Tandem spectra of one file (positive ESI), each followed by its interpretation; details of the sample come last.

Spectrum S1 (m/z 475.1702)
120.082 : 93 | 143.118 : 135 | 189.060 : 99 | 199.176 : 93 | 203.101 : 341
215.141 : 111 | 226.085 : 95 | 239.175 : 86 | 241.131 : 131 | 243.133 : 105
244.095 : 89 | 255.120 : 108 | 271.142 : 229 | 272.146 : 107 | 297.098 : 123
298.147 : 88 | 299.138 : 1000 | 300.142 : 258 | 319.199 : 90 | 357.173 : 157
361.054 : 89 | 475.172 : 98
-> Precursor loses C6H8O6 to 299.138. No formula scored well. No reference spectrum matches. Observed at 5.1 min.

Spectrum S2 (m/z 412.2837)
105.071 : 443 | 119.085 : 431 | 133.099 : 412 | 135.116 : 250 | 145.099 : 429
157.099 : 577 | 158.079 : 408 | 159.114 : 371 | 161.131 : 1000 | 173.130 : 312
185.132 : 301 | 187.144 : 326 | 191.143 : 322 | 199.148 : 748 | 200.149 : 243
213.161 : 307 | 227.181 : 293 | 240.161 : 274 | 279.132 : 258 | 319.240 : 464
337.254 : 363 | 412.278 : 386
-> Low-mass fragments fit 135.116 C10H15+, 119.085 C9H11+, 105.071 C8H9+. No formula scored well. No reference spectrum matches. Observed at 5.6 min.

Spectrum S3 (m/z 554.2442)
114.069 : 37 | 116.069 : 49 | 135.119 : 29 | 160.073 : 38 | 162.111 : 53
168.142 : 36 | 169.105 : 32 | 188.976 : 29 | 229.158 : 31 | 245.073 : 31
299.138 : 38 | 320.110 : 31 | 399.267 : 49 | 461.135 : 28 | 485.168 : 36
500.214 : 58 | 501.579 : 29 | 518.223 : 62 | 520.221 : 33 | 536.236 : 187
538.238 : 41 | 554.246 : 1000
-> Precursor loses 2 H2O to 518.223, 3 H2O to 500.214. No formula scored well. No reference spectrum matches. Observed at 6.0 min.

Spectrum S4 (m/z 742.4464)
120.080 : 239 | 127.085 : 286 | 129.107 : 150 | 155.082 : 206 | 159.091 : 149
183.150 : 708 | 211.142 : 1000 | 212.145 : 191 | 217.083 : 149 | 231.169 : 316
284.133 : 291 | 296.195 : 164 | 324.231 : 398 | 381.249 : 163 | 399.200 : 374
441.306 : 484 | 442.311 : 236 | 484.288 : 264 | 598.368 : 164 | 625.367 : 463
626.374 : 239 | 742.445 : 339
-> Tentatively CCC(C)C(NC(=O)C1CCCN1C(=O)C(Cc1ccccc1)NC(=O)C1CCCN1C(=O)CN)C(=O)NC(CC(C)C)C(=O)NC(C(=O)O)C(C)C or a related isomer (C38H59N7O8, [M+H]+). Observed at 5.5 min.
Fragment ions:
- 120.080 C8H10N+
- 155.082 C7H11N2O2+
- 159.091 C10H11N2+
- 183.150 C10H19N2O+
- 211.142 C9H17N5O+•
- 217.083 C9H9N6O+
- 231.169 C11H23N2O3+
- 324.231 C22H30NO+
- 441.306 C22H41N4O5+
- 598.368 C31H48N7O5+
- 625.367 C33H49N6O6+
- 626.374 C33H50N6O6+•
- 742.445 precursor
Possible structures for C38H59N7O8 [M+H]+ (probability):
- CCC(C)C(NC(=O)C(NC(=O)C1CCCN1C(=O)C(Cc1ccccc1)NC(=O)C1CCCN1C(=O)CN)C(C)CC)C(=O)NC(C(=O)O)C(C)C: 0.30
- CCC(C)C(NC(=O)C1CCCN1C(=O)C(Cc1ccccc1)NC(=O)C1CCCN1C(=O)CN)C(=O)NC(CC(C)C)C(=O)NC(C(=O)O)C(C)C: 0.25
- not listed: 0.45

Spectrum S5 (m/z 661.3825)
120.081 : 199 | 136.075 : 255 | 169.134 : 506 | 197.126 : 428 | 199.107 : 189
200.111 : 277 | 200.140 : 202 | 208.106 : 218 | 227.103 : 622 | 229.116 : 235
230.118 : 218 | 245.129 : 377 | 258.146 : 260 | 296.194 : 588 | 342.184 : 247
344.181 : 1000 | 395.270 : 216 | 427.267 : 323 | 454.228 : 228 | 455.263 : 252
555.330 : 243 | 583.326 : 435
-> Low-mass fragments fit 169.134 C9H17N2O+, 120.081 C8H10N+. No formula scored well. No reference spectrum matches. Observed at 5.7 min.

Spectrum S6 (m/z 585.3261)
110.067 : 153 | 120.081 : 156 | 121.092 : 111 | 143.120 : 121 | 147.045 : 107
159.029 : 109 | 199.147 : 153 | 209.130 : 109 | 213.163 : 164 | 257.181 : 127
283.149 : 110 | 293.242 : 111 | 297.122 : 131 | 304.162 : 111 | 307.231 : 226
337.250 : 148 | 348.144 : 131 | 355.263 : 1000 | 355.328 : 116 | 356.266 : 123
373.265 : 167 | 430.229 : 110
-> Low-mass fragments fit 120.081 C8H10N+. No formula scored well. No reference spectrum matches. Observed at 6.0 min.

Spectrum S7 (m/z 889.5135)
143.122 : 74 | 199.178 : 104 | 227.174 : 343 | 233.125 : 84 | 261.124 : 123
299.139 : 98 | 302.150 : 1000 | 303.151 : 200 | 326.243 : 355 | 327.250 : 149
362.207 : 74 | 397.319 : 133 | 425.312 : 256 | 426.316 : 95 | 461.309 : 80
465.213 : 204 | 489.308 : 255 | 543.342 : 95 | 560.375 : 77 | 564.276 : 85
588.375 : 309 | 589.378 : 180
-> Tentatively CC(C)CC(N)C(=O)NC(CC(C)C)C(=O)NC(C(=O)NC(C(=O)NC(Cc1ccc(O)cc1)C(=O)N1CCCC1C(=O)NC(Cc1c[nH]c2ccccc12)C(=O)O)C(C)C)C(C)C or a related isomer (C47H68N8O9, [M+H]+). Observed at 5.8 min.
Fragment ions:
- 227.174 C12H23N2O2+
- 261.124 C14H17N2O3+
- 299.139 C17H19N2O3+
- 302.150 C16H20N3O3+
- 326.243 C17H32N3O3+
Possible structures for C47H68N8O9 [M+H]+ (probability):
- CC(C)CC(N)C(=O)NC(CC(C)C)C(=O)NC(C(=O)NC(C(=O)NC(Cc1ccc(O)cc1)C(=O)N1CCCC1C(=O)NC(Cc1c[nH]c2ccccc12)C(=O)O)C(C)C)C(C)C: 0.64
- not listed: 0.36

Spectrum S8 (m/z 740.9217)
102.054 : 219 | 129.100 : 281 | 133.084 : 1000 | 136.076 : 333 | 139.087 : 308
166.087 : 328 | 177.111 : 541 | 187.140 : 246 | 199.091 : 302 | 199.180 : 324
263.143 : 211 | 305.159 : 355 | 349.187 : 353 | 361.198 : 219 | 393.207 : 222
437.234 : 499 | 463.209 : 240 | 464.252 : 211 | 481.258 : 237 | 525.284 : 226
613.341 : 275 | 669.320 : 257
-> Low-mass fragments fit 166.087 C9H12NO2+, 139.087 C7H11N2O+, 136.076 C8H10NO+. No formula scored well. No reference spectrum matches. Observed at 5.1 min.

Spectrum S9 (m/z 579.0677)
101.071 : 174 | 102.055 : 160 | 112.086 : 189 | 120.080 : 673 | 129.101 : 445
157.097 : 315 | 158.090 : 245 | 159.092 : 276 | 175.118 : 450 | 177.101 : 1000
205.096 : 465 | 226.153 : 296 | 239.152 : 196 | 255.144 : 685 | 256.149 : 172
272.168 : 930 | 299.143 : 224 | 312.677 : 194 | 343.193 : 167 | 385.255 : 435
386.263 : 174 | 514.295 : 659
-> Low-mass fragments fit 120.080 C8H10N+, 102.055 C4H8NO2+, 101.071 C4H9N2O+. No formula scored well. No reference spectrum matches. Observed at 5.6 min.

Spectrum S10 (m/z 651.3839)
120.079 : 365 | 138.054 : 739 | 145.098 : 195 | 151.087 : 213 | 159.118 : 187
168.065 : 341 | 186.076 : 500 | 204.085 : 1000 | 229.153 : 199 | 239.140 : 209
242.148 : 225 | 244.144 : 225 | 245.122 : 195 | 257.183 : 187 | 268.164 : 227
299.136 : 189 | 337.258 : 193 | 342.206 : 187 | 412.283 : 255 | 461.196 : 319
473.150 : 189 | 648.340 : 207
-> Tentative composition C34H55N2O10+. Observed at 5.5 min.
Fragment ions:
- 138.054 C7H8NO2+
- 145.098 C6H13N2O2+
- 151.087 C8H11N2O+
- 168.065 C8H10NO3+
- 186.076 C8H12NO4+
- 204.085 C8H14NO5+
- 229.153 C11H21N2O3+
- 239.140 C12H19N2O3+
- 244.144 C16H20O2+•
- 268.164 C15H24O4+•
- 299.136 C14H21NO6+•
- 337.258 C17H37O6+
- 342.206 C21H28NO3+
- 412.283 C26H38NO3+

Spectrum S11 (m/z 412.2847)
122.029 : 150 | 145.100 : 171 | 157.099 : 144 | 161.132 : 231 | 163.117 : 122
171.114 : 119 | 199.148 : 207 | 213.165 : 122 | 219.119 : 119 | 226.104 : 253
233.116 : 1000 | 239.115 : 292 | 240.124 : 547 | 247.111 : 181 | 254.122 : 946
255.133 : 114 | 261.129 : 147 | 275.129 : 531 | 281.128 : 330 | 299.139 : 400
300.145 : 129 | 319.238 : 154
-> Low-mass fragments fit 161.132 C12H17+, 145.100 C11H13+. No formula scored well. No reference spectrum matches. Observed at 5.2 min.

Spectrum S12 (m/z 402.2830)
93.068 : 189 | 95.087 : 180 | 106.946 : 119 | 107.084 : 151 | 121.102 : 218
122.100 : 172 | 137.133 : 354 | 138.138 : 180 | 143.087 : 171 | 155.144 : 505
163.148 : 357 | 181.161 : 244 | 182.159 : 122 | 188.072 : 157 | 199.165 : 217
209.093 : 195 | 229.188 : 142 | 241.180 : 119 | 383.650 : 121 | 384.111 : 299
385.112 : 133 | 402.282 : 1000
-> Tentative composition C21H40NO6+. A better scan would help confirm this. Some main peaks are unassigned, so the spectrum may be mixed. Observed at 6.0 min.

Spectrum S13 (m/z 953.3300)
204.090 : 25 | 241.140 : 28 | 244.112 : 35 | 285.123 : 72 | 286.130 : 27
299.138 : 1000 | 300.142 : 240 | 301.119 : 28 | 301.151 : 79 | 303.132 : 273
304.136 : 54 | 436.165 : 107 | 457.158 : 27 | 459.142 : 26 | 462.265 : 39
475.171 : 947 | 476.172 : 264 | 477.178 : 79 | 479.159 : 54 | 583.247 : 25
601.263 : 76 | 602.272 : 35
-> C45H53N4O19+; most likely C45H52N4O19 as [M+H]+. No structure assigned. Observed at 5.9 min.
Fragment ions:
- 285.123 C16H17N2O3+
- 299.138 C17H19N2O3+
- 301.151 C12H21N4O5+
- 303.132 C16H19N2O4+

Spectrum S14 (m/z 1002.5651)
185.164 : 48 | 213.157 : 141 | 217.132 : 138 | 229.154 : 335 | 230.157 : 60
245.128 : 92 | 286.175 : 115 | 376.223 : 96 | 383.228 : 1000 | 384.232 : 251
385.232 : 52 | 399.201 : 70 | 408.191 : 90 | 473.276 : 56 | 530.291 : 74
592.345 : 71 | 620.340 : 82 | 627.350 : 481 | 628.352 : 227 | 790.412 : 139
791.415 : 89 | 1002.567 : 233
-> C52H76N9O11+; most likely C52H75N9O11 as [M+H]+. No structure assigned. Observed at 5.5 min.
Fragment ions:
- 185.164 C10H21N2O+
- 229.154 C11H21N2O3+
- 245.128 C14H17N2O2+
- 1002.567 precursor

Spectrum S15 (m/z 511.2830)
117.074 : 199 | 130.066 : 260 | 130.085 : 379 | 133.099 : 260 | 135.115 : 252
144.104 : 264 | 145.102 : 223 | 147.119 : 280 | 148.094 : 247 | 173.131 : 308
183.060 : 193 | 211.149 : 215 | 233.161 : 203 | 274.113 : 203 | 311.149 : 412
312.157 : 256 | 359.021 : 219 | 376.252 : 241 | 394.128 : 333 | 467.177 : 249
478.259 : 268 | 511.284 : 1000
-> C26H43N2O6S+; most likely C26H42N2O6S as [M+H]+. No structure assigned. A better scan would help confirm this. Observed at 5.8 min.
Fragment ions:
- 117.074 C6H13S+
- 130.085 C6H12NO2+
- 147.119 C8H19S+
- 173.131 C13H17+
- 183.060 C4H11N2O6+
- 211.149 C16H19+
- 274.113 C15H18N2OS+•
- 311.149 C16H23O6+
- 312.157 C16H24O6+•
- 376.252 C19H38NO4S+
- 511.284 precursor
Possible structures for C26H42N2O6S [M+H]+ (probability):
- Leukotriene d4 methyl ester, CCCCCC=CCC=CC=CC=CC(SCC(N)C(=O)NCC(=O)O)C(O)CCCC(=O)OC: 0.25
- not listed: 0.75

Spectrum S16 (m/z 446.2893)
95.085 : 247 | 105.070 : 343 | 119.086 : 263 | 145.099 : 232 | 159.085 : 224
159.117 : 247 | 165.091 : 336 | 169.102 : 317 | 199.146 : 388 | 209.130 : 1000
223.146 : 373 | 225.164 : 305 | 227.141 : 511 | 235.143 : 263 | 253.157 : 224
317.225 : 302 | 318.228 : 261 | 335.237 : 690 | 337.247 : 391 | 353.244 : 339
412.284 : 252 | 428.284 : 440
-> The ion is C26H40NO5+. Observed at 5.8 min.

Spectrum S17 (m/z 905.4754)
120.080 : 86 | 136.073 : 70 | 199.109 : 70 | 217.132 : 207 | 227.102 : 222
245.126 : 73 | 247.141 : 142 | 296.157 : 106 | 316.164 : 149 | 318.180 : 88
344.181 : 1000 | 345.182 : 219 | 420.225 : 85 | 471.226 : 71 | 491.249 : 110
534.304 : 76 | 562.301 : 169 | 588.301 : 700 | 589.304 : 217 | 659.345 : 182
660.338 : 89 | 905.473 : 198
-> Tentatively CC(NC(=O)C(NC(=O)C(N)Cc1ccccc1)C(C)C)C(=O)N1CCCC1C(=O)NC(Cc1ccccc1)C(=O)N1CCCC1C(=O)NC(CCC(=O)O)C(=O)NC(C(=O)O)C(C)C or a related isomer (C46H64N8O11, [M+H]+). Likely class: Carboxylic acids and derivatives. Observed at 5.2 min.
Fragment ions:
- 120.080 C8H10N+
- 245.126 C10H13N8+
- 247.141 C10H15N8+
- 316.164 C17H22N3O3+
- 318.180 C17H24N3O3+
- 905.473 precursor
Possible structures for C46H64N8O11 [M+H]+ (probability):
- CC(NC(=O)C(NC(=O)C(N)Cc1ccccc1)C(C)C)C(=O)N1CCCC1C(=O)NC(Cc1ccccc1)C(=O)N1CCCC1C(=O)NC(CCC(=O)O)C(=O)NC(C(=O)O)C(C)C: 0.65
- not listed: 0.35

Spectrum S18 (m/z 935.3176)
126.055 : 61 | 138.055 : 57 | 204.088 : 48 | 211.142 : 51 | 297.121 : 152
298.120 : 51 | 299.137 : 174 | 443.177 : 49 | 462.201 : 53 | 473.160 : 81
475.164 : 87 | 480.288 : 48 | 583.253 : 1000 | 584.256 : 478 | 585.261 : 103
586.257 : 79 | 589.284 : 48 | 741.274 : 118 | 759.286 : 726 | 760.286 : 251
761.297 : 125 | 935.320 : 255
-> Tentative composition C45H51N4O18+. Observed at 5.8 min.
Fragment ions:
- 126.055 C6H8NO2+
- 138.055 C7H8NO2+
- 299.137 C17H19N2O3+
- 462.201 C26H28N3O5+
- 759.286 C39H43N4O12+
- 935.320 precursor

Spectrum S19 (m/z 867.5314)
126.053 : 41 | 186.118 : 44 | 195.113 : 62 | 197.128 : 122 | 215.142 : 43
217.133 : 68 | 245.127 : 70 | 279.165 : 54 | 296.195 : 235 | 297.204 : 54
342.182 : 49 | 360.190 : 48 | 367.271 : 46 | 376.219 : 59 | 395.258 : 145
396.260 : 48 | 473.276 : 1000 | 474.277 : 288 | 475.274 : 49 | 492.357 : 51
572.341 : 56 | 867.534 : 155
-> C45H71N8O9+; most likely C45H70N8O9 as [M+H]+. No structure assigned. A better scan would help confirm this. Observed at 5.7 min.
Fragment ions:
- 195.113 C10H15N2O2+
- 197.128 C10H17N2O2+
- 215.142 C15H19O+
- 217.133 C13H17N2O+
- 245.127 C14H17N2O2+
- 296.195 C15H26N3O3+
- 376.219 C15H30N5O6+
- 492.357 C31H46N3O2+
- 867.534 precursor

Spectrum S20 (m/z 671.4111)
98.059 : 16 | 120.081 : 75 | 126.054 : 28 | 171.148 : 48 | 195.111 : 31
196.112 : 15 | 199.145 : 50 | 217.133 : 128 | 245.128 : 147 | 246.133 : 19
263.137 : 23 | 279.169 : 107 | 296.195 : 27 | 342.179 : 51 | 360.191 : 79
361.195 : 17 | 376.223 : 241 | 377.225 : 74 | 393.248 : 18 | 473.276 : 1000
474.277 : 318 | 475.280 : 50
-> Tentatively CC(C)CC(NC(=O)C(Cc1ccccc1)NC(=O)C1CCCN1C(=O)C1CCCN1C(=O)C(NC(=O)C(N)C(C)C)C(C)C)C(=O)O or a related isomer (C35H54N6O7, [M+H]+). Observed at 5.1 min.
Fragment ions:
- 120.081 C8H10N+
- 171.148 C9H19N2O+
- 217.133 C13H17N2O+
- 245.128 C14H17N2O2+
- 279.169 C15H23N2O3+
- 360.191 C19H26N3O4+
- 376.223 C20H30N3O4+
- 473.276 C25H37N4O5+
Possible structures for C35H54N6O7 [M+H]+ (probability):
- CC(C)CC(NC(=O)C(Cc1ccccc1)NC(=O)C1CCCN1C(=O)C1CCCN1C(=O)C(NC(=O)C(N)C(C)C)C(C)C)C(=O)O: 0.58
- CCC(C)C(NC(=O)C(Cc1ccccc1)NC(=O)C1CCCN1C(=O)C1CCCN1C(=O)C(NC(=O)C(N)C(C)C)C(C)C)C(=O)O (in silico): 0.05
- not listed: 0.37

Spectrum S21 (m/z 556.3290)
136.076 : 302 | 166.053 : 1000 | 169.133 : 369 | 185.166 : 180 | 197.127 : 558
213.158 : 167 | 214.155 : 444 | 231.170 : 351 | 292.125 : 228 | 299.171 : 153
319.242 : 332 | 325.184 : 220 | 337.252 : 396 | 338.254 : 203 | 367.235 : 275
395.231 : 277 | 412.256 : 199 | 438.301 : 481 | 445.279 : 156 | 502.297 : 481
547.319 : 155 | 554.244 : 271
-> Tentative composition C29H50NO7S+. Observed at 6.1 min.

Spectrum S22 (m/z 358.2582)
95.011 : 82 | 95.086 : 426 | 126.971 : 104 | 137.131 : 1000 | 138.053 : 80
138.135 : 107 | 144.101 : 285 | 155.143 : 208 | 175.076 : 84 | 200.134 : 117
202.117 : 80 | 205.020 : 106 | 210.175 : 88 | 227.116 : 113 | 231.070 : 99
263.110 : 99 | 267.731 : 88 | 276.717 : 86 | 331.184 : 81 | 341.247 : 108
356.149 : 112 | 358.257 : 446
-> Tentative composition C19H36NO5+. Observed at 6.0 min.
Fragment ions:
- 95.086 C7H11+
- 137.131 C10H17+
- 144.101 C7H14NO2+
- 155.143 C10H19O+
- 175.076 C11H11O2+
- 358.257 precursor

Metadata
The study covers: Homo sapiens, Rattus norvegicus
Acquired on: maXis
Preparation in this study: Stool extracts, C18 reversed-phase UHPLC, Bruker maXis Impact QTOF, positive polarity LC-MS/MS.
Run details: method: C18 RP-UHPLC, positive mode, Bruker maXis Impact; material: stool
Project: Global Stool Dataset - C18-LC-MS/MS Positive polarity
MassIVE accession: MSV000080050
